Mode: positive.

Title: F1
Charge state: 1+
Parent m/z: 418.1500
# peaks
84.0446 | 52 C4H6NO+
102.0551 | 100 C4H8NO2+
114.0550 | 8 C5H8NO2+
130.0501 | 45 C5H8NO3+
148.0606 | 50 C5H10NO4+
241.0827 | 9 C10H13N2O5+
259.0921 | 9
271.0927 | 6
-> Tentative composition C17H25KN5O5+. This ion alone may not settle the call. Confidence 0.73. tR 0.6 min.

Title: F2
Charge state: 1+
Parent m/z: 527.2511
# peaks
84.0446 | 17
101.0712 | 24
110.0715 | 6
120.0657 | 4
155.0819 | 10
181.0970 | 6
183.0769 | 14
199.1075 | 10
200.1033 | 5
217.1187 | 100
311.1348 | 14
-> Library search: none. Formula candidates: C27H35N4O7+ (97% of fragment height). Small ions: 155.0819 C7H11N2O2+, 110.0715 C5H8N3+, 101.0712 C4H9N2O+, 84.0446 C4H6NO+. Commonly read as 84.0446 (glutamate or glutamine fragment), though other structures fit. tR 0.5 min.

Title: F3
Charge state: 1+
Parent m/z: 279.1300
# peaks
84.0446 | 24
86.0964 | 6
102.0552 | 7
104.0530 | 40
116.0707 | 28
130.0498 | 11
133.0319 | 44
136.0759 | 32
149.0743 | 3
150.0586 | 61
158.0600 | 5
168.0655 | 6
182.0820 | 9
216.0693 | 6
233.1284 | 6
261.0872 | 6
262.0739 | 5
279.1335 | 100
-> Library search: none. No formula scored well. Small ions: 168.0655 C8H10NO3+, 136.0759 C8H10NO+, 130.0498 C5H8NO3+, 116.0707 C5H10NO2+, 102.0552 C4H8NO2+, 86.0964 C5H12N+, 84.0446 C4H6NO+. Commonly read as 136.0759 (tyrosine immonium), 84.0446 (glutamate or glutamine fragment), though other structures fit. tR 0.6 min.

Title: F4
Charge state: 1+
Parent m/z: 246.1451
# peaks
84.0810 | 5 C5H10N+
85.0398 | 8 C3H5N2O+
86.0966 | 43 C5H12N+
87.0555 | 45 C3H7N2O+
98.0238 | 11 C4H4NO2+
110.0238 | 26 C5H4NO2+
113.1075 | 8 C6H13N2+
124.0396 | 8 C6H6NO2+
132.1021 | 20 C6H14NO2+
141.1024 | 60 C7H13N2O+
143.1181 | 8 C7H15N2O+
155.1182 | 11 C8H15N2O+
166.0865 | 100 C9H12NO2+
169.0976 | 7 C8H13N2O2+
181.0614 | 5
182.1012 | 11
183.1130 | 13 C9H15N2O2+
187.1080 | 55 C8H15N2O3+
200.1400 | 26 C9H18N3O2+
211.1079 | 7 C10H15N2O3+
212.0921 | 87
228.1348 | 5 C10H18N3O3+
229.0651 | 5
229.1185 | 40 C10H17N2O4+
246.1458 | 9 precursor
-> Tentatively Asn-Leu, CC(C)CC(NC(=O)C(N)CC(N)=O)C(=O)O or a related isomer (C10H19N3O4, [M+H]+). Class: Carboxylic acids and derivatives. Confidence 0.52. tR 0.6 min.
Ranked candidates for C10H19N3O4 [M+H]+: 40% Asn-Leu, CC(C)CC(NC(=O)C(N)CC(N)=O)C(=O)O; 5% Asparaginyl-Isoleucine, CCC(C)C(NC(=O)C(N)CC(N)=O)C(=O)O; 55% something else

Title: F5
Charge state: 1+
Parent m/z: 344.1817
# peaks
84.0447 | 6 C4H6NO+
102.0551 | 16 C4H8NO2+
116.0707 | 100 C5H10NO2+
118.0863 | 10 C5H12NO2+
181.0973 | 11 C9H13N2O2+
183.1128 | 6 C9H15N2O2+
201.1236 | 50 C9H17N2O3+
209.0923 | 11 C10H13N2O3+
227.1029 | 15 C10H15N2O4+
229.1186 | 38 C10H17N2O4+
-> Likely Glu-Val-Pro, CC(C)C(NC(=O)C(N)CCC(=O)O)C(=O)N1CCCC1C(=O)O or a close isomer (C15H25N3O6, [M+H]+). Class: Carboxylic acids and derivatives. Confidence 0.72. tR 0.6 min.
Ranked candidates for C15H25N3O6 [M+H]+: 72% Glu-Val-Pro, CC(C)C(NC(=O)C(N)CCC(=O)O)C(=O)N1CCCC1C(=O)O; 28% something else

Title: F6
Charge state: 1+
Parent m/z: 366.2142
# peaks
86.0966 | 10 C5H12N+
110.0714 | 68 C5H8N3+
138.0663 | 4 C6H8N3O+
156.0771 | 6 C6H10N3O2+
166.0614 | 68 C7H8N3O2+
178.1341 | 13 C10H16N3+
190.1341 | 4 C11H16N3+
203.1028 | 5 C8H15N2O4+
223.1557 | 18 C11H19N4O+
234.1240 | 46 C12H16N3O2+
235.1192 | 17 C11H15N4O2+
251.1505 | 100 C12H19N4O2+
253.1296 | 7 C11H17N4O3+
366.2131 | 9 precursor
-> Tentatively CC(C)CC(N)C(=O)NC(Cc1cnc[nH]1)C(=O)N1CCCC1C(=O)O or a related isomer (C17H27N5O4, [M+H]+). Confidence 0.53. tR 0.5 min.
Ranked candidates for C17H27N5O4 [M+H]+: 39% CC(C)CC(N)C(=O)NC(Cc1cnc[nH]1)C(=O)N1CCCC1C(=O)O; 17% CCC(C)C(N)C(=O)NC(Cc1cnc[nH]1)C(=O)N1CCCC1C(=O)O; 44% something else

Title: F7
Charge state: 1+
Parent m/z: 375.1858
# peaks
84.0445 | 62 C4H6NO+
86.0966 | 71 C5H12N+
87.0553 | 52 C3H7N2O+
88.0397 | 10 C3H6NO2+
102.0550 | 95 C4H8NO2+
115.0501 | 6 C4H7N2O2+
120.0654 | 47 C4H10NO3+
129.0661 | 28 C5H9N2O2+
129.1022 | 10 C6H13N2O+
132.1020 | 30 C6H14NO2+
133.0608 | 7 C4H9N2O3+
136.0394 | 17 C7H6NO2+
157.0614 | 37 C6H9N2O3+
171.0765 | 34 C7H11N2O3+
181.0605 | 34 C8H9N2O3+
183.1128 | 25 C9H15N2O2+
185.0557 | 27 C7H9N2O4+
187.1074 | 9 C8H15N2O3+
197.1283 | 29 C10H17N2O2+
198.0876 | 9 C8H12N3O3+
199.0713 | 54 C8H11N2O4+
209.0561 | 17
216.0981 | 100 C8H14N3O4+
226.0825 | 65 C9H12N3O4+
243.1335 | 22 C11H19N2O4+
244.0931 | 84 C9H14N3O5+
252.1345 | 7 C12H18N3O3+
271.1298 | 8 C12H19N2O5+
277.1179 | 33 C14H17N2O4+
294.1448 | 21 C14H20N3O4+
295.1284 | 8 C14H19N2O5+
299.1232 | 6 C13H19N2O6+
312.1552 | 25 C14H22N3O5+
323.1219 | 6
341.1353 | 21
357.1773 | 7 C15H25N4O6+
-> Tentatively Asn-Glu-Ile, CCC(C)C(NC(=O)C(CCC(=O)O)NC(=O)C(N)CC(N)=O)C(=O)O or a related isomer (C15H26N4O7, [M+H]+). Confidence 0.50. tR 0.8 min.
Ranked candidates for C15H26N4O7 [M+H]+: 7% Asn-Glu-Ile, CCC(C)C(NC(=O)C(CCC(=O)O)NC(=O)C(N)CC(N)=O)C(=O)O; 6% Asn-Glu-Leu, CC(C)CC(NC(=O)C(CCC(=O)O)NC(=O)C(N)CC(N)=O)C(=O)O; 87% something else

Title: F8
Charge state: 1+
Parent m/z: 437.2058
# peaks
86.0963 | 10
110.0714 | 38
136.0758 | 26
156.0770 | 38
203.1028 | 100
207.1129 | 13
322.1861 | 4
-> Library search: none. No formula scored well. Small ions: 156.0770 C6H10N3O2+, 136.0758 C8H10NO+, 110.0714 C5H8N3+, 86.0963 C5H12N+. Commonly read as 136.0758 (tyrosine immonium), 110.0714 (histidine immonium), though other structures fit. tR 0.8 min.

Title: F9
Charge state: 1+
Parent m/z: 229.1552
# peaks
84.0446 | 1 C4H6NO+
85.0399 | 1 C3H5N2O+
86.0966 | 13 C5H12N+
113.0346 | 1 C4H5N2O2+
113.1074 | 1 C6H13N2+
114.1108 | 1
116.0707 | 15 C5H10NO2+
132.1021 | 2 C6H14NO2+
141.1023 | 3 C7H13N2O+
142.1061 | 6
169.0977 | 1 C8H13N2O2+
170.1010 | 4
183.1154 | 1
183.1494 | 12 C10H19N2O+
212.1114 | 15
229.1549 | 100 precursor
-> Ion C11H21N2O3+, likely [M+H]+ of C11H20N2O3; structure open. Class: Carboxylic acids and derivatives. Confidence 0.97. tR 0.6 min.

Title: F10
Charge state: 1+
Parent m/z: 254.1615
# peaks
167.1181 | 8 C9H15N2O+
194.1290 | 15 C10H16N3O+
195.1129 | 100 C10H15N2O2+
237.1350 | 6 C11H17N4O2+
254.1613 | 93 precursor
-> Tentatively Verpacamide A, NC(N)=NCCCC1NC(=O)C2CCCN2C1=O or a related isomer (C11H19N5O2, [M+H]+). Class: Carboxylic acids and derivatives. Confidence 0.60. tR 0.5 min.
Ranked candidates for C11H19N5O2 [M+H]+: 60% Verpacamide A, NC(N)=NCCCC1NC(=O)C2CCCN2C1=O; 40% something else

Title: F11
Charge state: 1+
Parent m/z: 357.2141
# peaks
86.0966 | 10 C5H12N+
129.1023 | 4 C6H13N2O+
130.0500 | 15 C5H8NO3+
147.0765 | 45 C5H11N2O3+
183.1494 | 18 C10H19N2O+
211.1443 | 15 C11H19N2O2+
227.1029 | 9 C10H15N2O4+
244.1294 | 100 C10H18N3O4+
357.2137 | 23 precursor
-> Tentatively Ile-Pro-Gln, CCC(C)C(N)C(=O)N1CCCC1C(=O)NC(CCC(N)=O)C(=O)O or a related isomer (C16H28N4O5, [M+H]+). Confidence 0.53. tR 0.5 min.
Ranked candidates for C16H28N4O5 [M+H]+: 38% Ile-Pro-Gln, CCC(C)C(N)C(=O)N1CCCC1C(=O)NC(CCC(N)=O)C(=O)O; 20% Leu-Pro-Gln, CC(C)CC(N)C(=O)N1CCCC1C(=O)NC(CCC(N)=O)C(=O)O; 42% something else

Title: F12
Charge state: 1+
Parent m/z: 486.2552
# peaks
86.0966 | 35 C5H12N+
129.1024 | 4 C6H13N2O+
131.1180 | 16 C6H15N2O+
208.0970 | 5 C11H14NO3+
225.1238 | 5 C11H17N2O3+
242.1502 | 11 C11H20N3O3+
245.1135 | 100 C10H17N2O5+
486.2517 | 5 precursor
-> Tentative composition C21H36N5O8+. Confidence 0.82. tR 0.7 min.

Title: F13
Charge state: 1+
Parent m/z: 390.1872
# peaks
84.0446 | 20 C4H6NO+
86.0966 | 100 C5H12N+
102.0551 | 18 C4H8NO2+
130.0500 | 13 C5H8NO3+
148.0606 | 20 C5H10NO4+
197.1290 | 10 C10H17N2O2+
215.1396 | 70 C10H19N2O3+
241.0822 | 13 C10H13N2O5+
243.1343 | 48 C11H19N2O4+
259.0926 | 28 C10H15N2O6+
277.1033 | 5 C10H17N2O7+
390.1894 | 5 precursor
-> Tentatively Leu-Glu-Glu, CC(C)CC(N)C(=O)NC(CCC(=O)O)C(=O)NC(CCC(=O)O)C(=O)O or a related isomer (C16H27N3O8, [M+H]+). Class: Polypeptides. Confidence 0.52. tR 0.6 min.
Ranked candidates for C16H27N3O8 [M+H]+: 40% Leu-Glu-Glu, CC(C)CC(N)C(=O)NC(CCC(=O)O)C(=O)NC(CCC(=O)O)C(=O)O; 6% Ile-Glu-Glu, CCC(C)C(N)C(=O)NC(CCC(=O)O)C(=O)NC(CCC(=O)O)C(=O)O; 54% something else

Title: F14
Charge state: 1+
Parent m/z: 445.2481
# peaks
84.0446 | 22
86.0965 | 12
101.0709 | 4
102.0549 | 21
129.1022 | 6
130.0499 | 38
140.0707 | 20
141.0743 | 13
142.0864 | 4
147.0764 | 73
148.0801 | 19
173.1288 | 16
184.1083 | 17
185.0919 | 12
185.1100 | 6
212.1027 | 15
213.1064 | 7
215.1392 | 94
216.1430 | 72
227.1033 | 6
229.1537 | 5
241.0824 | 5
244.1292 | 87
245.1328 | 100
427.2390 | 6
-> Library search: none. Formula candidates: C20H37N4O5S+ (82% of fragment height). Small ions: 173.1288 C8H17N2O2+, 147.0764 C5H11N2O3+, 140.0707 C7H10NO2+, 130.0499 C5H8NO3+, 129.1022 C6H13N2O+, 102.0549 C4H8NO2+, 86.0965 C5H12N+, 84.0446 C4H6NO+. Commonly read as 84.0446 (glutamate or glutamine fragment), though other structures fit. tR 0.8 min.

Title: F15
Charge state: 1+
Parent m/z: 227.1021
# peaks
84.0446 | 32 C4H6NO+
110.0714 | 9
116.0708 | 18 C5H10NO2+
181.0974 | 71 C9H13N2O2+
209.0924 | 100 C10H13N2O3+
227.1024 | 13 precursor
-> Tentatively PyroGlu-Pro, O=C1CCC(C(=O)N2CCCC2C(=O)O)N1 or a related isomer (C10H14N2O4, [M+H]+). Class: Carboxylic acids and derivatives. Confidence 0.52. tR 0.5 min.
Ranked candidates for C10H14N2O4 [M+H]+: 52% PyroGlu-Pro, O=C1CCC(C(=O)N2CCCC2C(=O)O)N1; 5% CC1=NC(C(=O)N2CCCC2C(=O)O)CO1; 3% Cyclo(Pro-Glu), O=C(O)CCC1NC(=O)C2CCCN2C1=O; 40% something else

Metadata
Organisms in the study include: Pseudomonas, Bacillus
Acquired on: Q Exactive
Study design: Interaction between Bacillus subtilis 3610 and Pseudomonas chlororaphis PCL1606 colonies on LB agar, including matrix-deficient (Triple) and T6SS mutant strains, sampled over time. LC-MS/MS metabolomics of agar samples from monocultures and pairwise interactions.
Sample metadata: genotype: wild type; time: 48 h; medium: LB agar
Title: Pseud Bac timecourse 2
